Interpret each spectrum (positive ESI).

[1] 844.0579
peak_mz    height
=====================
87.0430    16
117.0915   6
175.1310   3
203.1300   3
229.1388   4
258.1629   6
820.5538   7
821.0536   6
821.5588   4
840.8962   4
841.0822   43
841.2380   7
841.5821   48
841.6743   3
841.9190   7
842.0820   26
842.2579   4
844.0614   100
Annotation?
Low-mass fragments fit 117.0915 C6H13O2+, 87.0430 C4H7O2+. Retention time: 9.2 min.

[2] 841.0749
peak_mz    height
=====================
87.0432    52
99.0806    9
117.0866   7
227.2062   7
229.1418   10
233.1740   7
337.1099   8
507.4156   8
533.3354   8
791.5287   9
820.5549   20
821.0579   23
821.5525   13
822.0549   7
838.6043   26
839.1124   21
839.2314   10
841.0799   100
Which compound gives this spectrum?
Low-mass fragments fit 99.0806 C6H11O+, 87.0432 C4H7O2+. Retention time: 9.2 min.

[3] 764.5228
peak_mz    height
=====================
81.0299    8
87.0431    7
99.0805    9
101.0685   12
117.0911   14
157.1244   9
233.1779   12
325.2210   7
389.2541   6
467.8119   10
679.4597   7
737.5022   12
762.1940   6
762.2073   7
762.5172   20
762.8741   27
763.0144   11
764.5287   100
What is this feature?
Low-mass fragments fit 117.0911 C6H13O2+, 99.0805 C6H11O+, 87.0431 C4H7O2+. Retention time: 9.2 min.

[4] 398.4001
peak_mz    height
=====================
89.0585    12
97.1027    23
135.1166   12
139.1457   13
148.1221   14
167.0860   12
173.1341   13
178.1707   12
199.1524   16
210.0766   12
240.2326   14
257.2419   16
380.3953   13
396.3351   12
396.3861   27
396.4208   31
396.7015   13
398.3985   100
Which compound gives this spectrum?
Tentative composition C25H52NO2+. A better scan would help confirm this. Retention time: 9.2 min.

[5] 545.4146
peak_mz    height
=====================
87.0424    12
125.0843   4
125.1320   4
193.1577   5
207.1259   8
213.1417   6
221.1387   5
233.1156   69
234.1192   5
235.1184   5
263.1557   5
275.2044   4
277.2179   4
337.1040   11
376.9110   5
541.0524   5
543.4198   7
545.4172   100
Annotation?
Low-mass fragments fit 125.1320 C9H17+. Retention time: 9.2 min.

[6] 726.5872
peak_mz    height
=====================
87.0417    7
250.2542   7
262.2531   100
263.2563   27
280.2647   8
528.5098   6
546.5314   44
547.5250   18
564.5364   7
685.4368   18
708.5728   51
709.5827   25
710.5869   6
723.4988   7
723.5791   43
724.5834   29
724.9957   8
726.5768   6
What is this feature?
Tentatively the lipid HexCer 36:2;O2 (C42H79NO8, [M+H]+). Estimated probability 0.63. Retention time: 9.3 min.
Assigned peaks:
- 709.5827 = C42H79NO7+•
- 708.5728 = C42H78NO7+
- 564.5364 = C36H70NO3+
- 547.5250 = C40H67+
- 280.2647 = C18H34NO+
- 262.2531 = C18H32N+

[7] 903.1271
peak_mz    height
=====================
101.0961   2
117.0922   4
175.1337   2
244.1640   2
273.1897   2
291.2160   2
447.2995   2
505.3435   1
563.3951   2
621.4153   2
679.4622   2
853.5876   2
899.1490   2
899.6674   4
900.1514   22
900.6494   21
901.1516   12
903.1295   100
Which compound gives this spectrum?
Low-mass fragments fit 101.0961 C6H13O+. Retention time: 9.3 min.

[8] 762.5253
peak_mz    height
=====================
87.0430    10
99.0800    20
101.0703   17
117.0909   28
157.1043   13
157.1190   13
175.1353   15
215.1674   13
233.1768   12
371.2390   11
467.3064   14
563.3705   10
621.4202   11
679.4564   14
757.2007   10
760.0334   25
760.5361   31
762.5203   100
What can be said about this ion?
Low-mass fragments fit 117.0909 C6H13O2+, 101.0703 C4H9N2O+. Retention time: 9.3 min.

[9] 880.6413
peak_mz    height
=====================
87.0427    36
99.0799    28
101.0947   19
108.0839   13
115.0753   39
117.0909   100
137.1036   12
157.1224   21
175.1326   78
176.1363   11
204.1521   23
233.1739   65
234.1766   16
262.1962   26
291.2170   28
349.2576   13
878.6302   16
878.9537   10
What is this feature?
Low-mass fragments fit 157.1224 C9H17O2+, 115.0753 C6H11O2+. Retention time: 9.3 min.

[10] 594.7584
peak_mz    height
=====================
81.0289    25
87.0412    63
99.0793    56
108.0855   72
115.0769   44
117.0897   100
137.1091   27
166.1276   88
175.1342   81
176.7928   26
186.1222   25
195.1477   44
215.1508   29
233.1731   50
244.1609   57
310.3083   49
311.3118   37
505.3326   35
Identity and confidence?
Not annotated. Retention time: 9.3 min.

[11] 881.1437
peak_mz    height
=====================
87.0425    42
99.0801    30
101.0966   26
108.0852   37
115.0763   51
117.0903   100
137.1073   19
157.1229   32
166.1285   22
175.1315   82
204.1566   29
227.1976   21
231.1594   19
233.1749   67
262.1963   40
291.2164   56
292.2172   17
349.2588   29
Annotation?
Low-mass fragments fit 157.1229 C9H17O2+, 137.1073 C8H13N2+, 101.0966 C6H13O+. Retention time: 9.3 min.

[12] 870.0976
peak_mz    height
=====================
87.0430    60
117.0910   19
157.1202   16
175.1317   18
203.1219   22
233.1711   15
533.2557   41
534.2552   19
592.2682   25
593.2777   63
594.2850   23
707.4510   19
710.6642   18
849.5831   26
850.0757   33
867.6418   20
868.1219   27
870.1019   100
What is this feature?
Low-mass fragments fit 117.0910 C6H13O2+, 87.0430 C4H7O2+. Retention time: 9.4 min.

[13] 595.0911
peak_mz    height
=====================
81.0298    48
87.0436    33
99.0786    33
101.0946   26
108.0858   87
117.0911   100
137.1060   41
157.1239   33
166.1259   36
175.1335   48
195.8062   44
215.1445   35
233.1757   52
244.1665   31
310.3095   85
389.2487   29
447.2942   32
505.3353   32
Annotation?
Low-mass fragments fit 117.0911 C6H13O2+, 87.0436 C4H7O2+. Retention time: 9.4 min.

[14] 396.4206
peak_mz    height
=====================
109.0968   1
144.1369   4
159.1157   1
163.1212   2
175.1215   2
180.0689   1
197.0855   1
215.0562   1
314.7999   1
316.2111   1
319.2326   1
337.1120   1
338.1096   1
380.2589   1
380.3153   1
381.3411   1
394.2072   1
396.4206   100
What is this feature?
Tentative composition C26H54NO+. A better scan would help confirm this. Retention time: 9.4 min.

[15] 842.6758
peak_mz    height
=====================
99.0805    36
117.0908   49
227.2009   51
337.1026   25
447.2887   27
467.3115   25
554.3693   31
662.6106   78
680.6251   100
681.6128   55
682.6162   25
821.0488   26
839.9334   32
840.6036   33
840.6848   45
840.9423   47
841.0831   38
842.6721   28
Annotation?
The ion is C48H92NO10+. A better scan would help confirm this. Retention time: 9.4 min.

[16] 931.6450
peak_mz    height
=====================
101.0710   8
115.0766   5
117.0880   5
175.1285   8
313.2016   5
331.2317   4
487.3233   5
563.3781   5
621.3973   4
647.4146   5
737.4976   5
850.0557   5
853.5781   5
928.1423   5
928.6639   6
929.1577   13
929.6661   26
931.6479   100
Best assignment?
Low-mass fragments fit 101.0710 C4H9N2O+. Retention time: 9.5 min.

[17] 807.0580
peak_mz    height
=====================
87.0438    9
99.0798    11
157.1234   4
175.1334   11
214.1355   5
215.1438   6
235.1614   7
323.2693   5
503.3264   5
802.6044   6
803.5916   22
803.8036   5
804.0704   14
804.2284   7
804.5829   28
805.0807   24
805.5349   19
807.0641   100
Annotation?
Low-mass fragments fit 87.0438 C4H7O2+. Retention time: 9.5 min.

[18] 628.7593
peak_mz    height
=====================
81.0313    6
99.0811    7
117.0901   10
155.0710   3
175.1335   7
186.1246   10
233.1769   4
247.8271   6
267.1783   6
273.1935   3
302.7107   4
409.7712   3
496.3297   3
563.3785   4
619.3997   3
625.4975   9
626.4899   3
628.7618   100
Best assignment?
Likely inorganic or metal-containing ion. A better scan would help confirm this. Estimated probability 0.73. Retention time: 9.5 min.

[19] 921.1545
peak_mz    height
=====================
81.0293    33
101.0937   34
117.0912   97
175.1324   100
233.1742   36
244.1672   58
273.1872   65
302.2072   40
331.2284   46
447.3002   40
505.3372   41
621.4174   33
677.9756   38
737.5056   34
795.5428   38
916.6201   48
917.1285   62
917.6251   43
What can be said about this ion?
Low-mass fragments fit 117.0912 C6H13O2+. Retention time: 9.5 min.

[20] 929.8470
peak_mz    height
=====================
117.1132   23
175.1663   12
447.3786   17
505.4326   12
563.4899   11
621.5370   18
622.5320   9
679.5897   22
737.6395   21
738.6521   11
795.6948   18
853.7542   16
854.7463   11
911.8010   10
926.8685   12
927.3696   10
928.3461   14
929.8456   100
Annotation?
Low-mass fragments fit 117.1132 C4H13N4+. Retention time: 9.5 min.

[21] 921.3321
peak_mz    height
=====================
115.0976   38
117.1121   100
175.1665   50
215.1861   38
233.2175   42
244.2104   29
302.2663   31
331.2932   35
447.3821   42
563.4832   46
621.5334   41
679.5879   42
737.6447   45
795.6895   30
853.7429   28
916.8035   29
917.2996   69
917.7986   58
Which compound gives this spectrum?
Low-mass fragments fit 115.0976 C4H11N4+. Retention time: 9.5 min.

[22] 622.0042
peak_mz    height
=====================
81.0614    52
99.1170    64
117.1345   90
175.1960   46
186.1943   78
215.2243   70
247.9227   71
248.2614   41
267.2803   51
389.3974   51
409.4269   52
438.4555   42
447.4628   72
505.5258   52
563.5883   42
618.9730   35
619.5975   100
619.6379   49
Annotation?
Low-mass fragments fit 99.1170 C7H15+. Retention time: 9.6 min.

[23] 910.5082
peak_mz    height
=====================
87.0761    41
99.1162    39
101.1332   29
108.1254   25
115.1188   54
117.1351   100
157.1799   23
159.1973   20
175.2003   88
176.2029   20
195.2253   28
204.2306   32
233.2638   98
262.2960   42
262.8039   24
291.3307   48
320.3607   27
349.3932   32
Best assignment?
Low-mass fragments fit 101.1332 C7H17+, 99.1162 C7H15+. Retention time: 9.6 min.

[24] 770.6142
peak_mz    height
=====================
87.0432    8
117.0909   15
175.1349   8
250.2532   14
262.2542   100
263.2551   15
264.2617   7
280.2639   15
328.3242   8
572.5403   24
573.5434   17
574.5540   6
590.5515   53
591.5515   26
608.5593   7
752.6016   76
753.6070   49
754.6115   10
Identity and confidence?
The ion is C44H84NO9+. Likely class: Sphingolipids. Estimated probability 0.99. Retention time: 9.7 min.
Assigned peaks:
- 753.6070 = C44H83NO8+•
- 752.6016 = C44H82NO8+
- 608.5593 = C38H74NO4+
- 591.5515 = C42H71O+
- 590.5515 = C38H72NO3+
- 574.5540 = C38H72NO2+
- 573.5434 = C35H73O5+
- 572.5403 = C38H70NO2+
- 280.2639 = C18H34NO+
- 250.2532 = C17H32N+
- 117.0909 = C6H13O2+
- 87.0432 = C4H7O2+

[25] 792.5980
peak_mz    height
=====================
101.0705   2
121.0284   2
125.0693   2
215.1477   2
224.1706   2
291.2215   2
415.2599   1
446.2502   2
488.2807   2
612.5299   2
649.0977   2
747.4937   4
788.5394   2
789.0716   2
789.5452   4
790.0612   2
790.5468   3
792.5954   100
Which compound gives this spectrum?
Tentative composition C44H83NNaO9+. This ion alone may not settle the call. Retention time: 9.7 min.

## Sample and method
Species: Homo sapiens
Mass spectrometer: maXis
Study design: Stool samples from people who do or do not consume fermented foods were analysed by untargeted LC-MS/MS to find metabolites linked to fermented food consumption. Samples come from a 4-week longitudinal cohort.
Material: feces
Project: Danone fermentation study
Accession: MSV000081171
